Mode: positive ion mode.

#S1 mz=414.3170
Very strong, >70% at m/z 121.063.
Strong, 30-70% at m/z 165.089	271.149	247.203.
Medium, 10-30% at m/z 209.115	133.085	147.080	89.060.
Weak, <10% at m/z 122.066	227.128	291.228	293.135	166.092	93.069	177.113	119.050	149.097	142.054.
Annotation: Ion C23H44NO5+, likely [M+NH4]+ of C23H40O5; structure open. This scan alone may not settle the call. (p = 0.72). Retention time: 462 s.
Candidates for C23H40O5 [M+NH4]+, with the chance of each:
CCCCCCC(C)(C)c1ccc(OCCOCCOCCOCCO)cc1: 0.28
other: 0.72
Annotated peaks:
227.128: C12H19O4+ (C11H25NO lost)
165.089: C10H13O2+
147.080: C10H11O+
121.063: C8H9O+
93.069: C7H9+

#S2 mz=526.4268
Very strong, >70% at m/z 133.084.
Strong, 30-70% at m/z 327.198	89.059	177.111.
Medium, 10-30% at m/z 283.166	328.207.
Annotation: Ion C27H60NO8+, likely [M+NH4]+ of C27H56O8; structure open. (p = 0.97). Retention time: 488 s.
Candidates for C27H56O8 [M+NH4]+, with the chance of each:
CCCCCCCCCCCCCOCCOCCOCCOCCOCCOCCOCCO: 0.19
CCCCCCCCCCCC(C)OCCOCCOCCOCCOCCOCCOCCO (in silico): 0.10
other: 0.71
Annotated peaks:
327.198: C14H31O8+ (C13H29N lost)

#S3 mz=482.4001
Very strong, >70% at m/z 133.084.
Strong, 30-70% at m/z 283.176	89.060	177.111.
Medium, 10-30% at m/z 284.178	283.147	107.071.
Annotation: Ion C25H56NO7+, likely [M+NH4]+ of C25H52O7; structure open. (p = 0.86). Retention time: 489 s.
Candidates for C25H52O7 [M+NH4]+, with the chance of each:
CCCCCCCCCCCCCOCCOCCOCCOCCOCCOCCO: 0.24
CCCCCCCCCCCC(C)OCCOCCOCCOCCOCCOCCO (in silico): 0.08
other: 0.68
Annotated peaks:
283.176: C12H27O7+ (C13H29N lost)

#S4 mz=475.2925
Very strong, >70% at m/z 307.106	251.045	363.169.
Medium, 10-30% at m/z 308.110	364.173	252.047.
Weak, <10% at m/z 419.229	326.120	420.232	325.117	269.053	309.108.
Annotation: [M+H]+ of C28H43O4P; best candidate, uncertain: bis(2,4-ditert-butylphenyl) hydrogen phosphate, CC(C)(C)c1ccc(OP(=O)(O)Oc2ccc(C(C)(C)C)cc2C(C)(C)C)c(C(C)(C)C)c1. (p = 0.57). Retention time: 502 s.
Candidates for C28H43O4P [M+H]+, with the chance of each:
bis(2,4-ditert-butylphenyl) hydrogen phosphate, CC(C)(C)c1ccc(OP(=O)(O)Oc2ccc(C(C)(C)C)cc2C(C)(C)C)c(C(C)(C)C)c1: 0.57
other: 0.43
Annotated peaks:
363.169: C20H28O4P+ (C8H16 lost)
307.106: C16H20O4P+ (C12H24 lost)
251.045: C12H12O4P+

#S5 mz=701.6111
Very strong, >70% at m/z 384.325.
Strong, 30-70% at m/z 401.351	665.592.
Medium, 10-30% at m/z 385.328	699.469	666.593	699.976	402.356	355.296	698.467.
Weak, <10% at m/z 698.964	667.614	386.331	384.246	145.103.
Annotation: Tentative composition C44H81N2O4+. (p = 0.67). Retention time: 576 s.
Candidates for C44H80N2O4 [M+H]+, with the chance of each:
CCCCCCC(O)CCCCCCCCCCC(=O)NCc1cccc(CNC(=O)CCCCCCCCCCC(O)CCCCCC)c1: 0.28
CCCCCCC(O)CCCCCCCCCCC(=O)NCc1ccc(CNC(=O)CCCCCCCCCCC(O)CCCCCC)cc1: 0.17
CCCCCCCC(O)CCCCCCCCCC(=O)NCc1cccc(CNC(=O)CCCCCCCCCC(O)CCCCCCC)c1: 0.03
other: 0.52
Annotated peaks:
665.592: C44H77N2O2+ (2 H2O lost)
401.351: C26H45N2O+
384.325: C26H42NO+

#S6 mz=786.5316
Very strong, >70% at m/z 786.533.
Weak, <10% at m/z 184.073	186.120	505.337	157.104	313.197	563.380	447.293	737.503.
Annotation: Tentative composition C44H78NNaO7P+. This ion alone may not settle the call. Retention time: 606 s.

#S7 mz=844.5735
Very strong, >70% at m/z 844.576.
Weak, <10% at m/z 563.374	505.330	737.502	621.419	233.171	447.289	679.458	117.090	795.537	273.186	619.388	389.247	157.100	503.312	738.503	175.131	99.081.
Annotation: Tentative composition C47H84NNaO8P+. Retention time: 632 s.
Annotated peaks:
844.576: C47H84NNaO8P+ (precursor)
737.502: C40H75NaO8P+ (C7H9N lost)
679.458: C38H66NO7P+•
273.186: C18H25O2+
175.131: C9H19O3+
157.100: C12H13+
117.090: C6H13O2+
99.081: C6H11O+

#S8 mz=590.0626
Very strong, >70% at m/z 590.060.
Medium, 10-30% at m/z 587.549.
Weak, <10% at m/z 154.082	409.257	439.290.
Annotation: Likely inorganic or metal-containing ion. This scan alone may not settle the call. (p = 0.78). Retention time: 646 s.

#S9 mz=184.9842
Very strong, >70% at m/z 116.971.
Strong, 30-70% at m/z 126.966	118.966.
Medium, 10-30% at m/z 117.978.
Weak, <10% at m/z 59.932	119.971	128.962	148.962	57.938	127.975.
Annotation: Likely inorganic or metal-containing ion. (p = 0.80). Retention time: 687 s.

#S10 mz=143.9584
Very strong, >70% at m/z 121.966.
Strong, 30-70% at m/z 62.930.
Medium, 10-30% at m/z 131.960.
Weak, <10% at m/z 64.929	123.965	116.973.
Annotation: Likely inorganic or metal-containing ion. (p = 0.80). Retention time: 705 s.

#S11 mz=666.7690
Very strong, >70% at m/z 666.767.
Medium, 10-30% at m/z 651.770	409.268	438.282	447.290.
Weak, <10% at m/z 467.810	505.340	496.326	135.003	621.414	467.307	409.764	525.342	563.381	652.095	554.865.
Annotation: Likely inorganic or metal-containing ion. This scan alone may not settle the call. (p = 0.65). Retention time: 706 s.

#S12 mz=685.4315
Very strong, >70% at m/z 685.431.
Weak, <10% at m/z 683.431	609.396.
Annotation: Composition C42H63NaO4P+; not identified further. This ion alone may not settle the call. Retention time: 709 s.

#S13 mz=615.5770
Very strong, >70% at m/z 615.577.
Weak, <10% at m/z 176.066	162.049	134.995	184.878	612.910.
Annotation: Composition C38H76N2NaO2+; not identified further. This ion alone may not settle the call. Retention time: 711 s.

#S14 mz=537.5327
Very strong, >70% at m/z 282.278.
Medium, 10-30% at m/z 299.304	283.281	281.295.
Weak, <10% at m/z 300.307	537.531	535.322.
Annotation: [M+H]+ of C34H68N2O2; a weak lead is N-[2-(hexadecanoylamino)ethyl]hexadecanamide, CCCCCCCCCCCCCCCC(=O)NCCNC(=O)CCCCCCCCCCCCCCC or something close to it. (p = 0.68). Retention time: 718 s.
Candidates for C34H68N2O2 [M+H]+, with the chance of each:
N-[2-(hexadecanoylamino)ethyl]hexadecanamide, CCCCCCCCCCCCCCCC(=O)NCCNC(=O)CCCCCCCCCCCCCCC: 0.68
other: 0.32
Annotated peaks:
537.531: C34H69N2O2+ (precursor)
299.304: C18H39N2O+
282.278: C18H36NO+
281.295: C18H37N2+

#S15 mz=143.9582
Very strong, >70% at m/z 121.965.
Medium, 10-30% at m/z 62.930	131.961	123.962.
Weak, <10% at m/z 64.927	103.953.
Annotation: Likely inorganic or metal-containing ion. (p = 0.80). Retention time: 743 s.

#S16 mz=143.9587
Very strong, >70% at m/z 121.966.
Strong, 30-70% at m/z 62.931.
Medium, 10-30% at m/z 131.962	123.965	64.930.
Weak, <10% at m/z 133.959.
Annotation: Likely inorganic or metal-containing ion. (p = 0.80). Retention time: 775 s.

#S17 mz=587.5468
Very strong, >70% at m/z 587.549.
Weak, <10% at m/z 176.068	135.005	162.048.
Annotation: Composition C36H72N2NaO2+; not identified further. This ion alone may not settle the call. Retention time: 783 s.

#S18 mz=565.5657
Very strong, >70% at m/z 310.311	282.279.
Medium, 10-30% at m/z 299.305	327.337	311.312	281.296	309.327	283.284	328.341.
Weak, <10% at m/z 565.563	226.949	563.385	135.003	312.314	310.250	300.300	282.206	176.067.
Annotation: [M+H]+ of C36H72N2O2; a weak lead is N-[2-(hexadecanoylamino)ethyl]octadecanamide, CCCCCCCCCCCCCCCCCC(=O)NCCNC(=O)CCCCCCCCCCCCCCC or something close to it. Likely class: Fatty Acyls. (p = 0.64). Retention time: 785 s.
Candidates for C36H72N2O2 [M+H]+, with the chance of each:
N-[2-(hexadecanoylamino)ethyl]octadecanamide, CCCCCCCCCCCCCCCCCC(=O)NCCNC(=O)CCCCCCCCCCCCCCC: 0.64
other: 0.36
Annotated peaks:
565.563: C36H73N2O2+ (precursor)
327.337: C20H43N2O+
310.311: C20H40NO+
309.327: C20H41N2+
299.305: C18H39N2O+
282.279: C18H36NO+

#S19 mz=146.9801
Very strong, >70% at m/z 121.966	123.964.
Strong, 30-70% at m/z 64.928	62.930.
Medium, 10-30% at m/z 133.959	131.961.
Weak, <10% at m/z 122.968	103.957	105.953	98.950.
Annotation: Likely inorganic or metal-containing ion. (p = 0.80). Retention time: 788 s.

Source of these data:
Source given for the study: food metagenome
Instrument: maXis
Sample: method: C18 reverse phase, positive ESI, maXis Impact HD; extract: ethanol-water; material: food
Project: GFOP - Food - Plate1-26;28
Tags: Food, Global FoodOmics, GFOP, Beverage
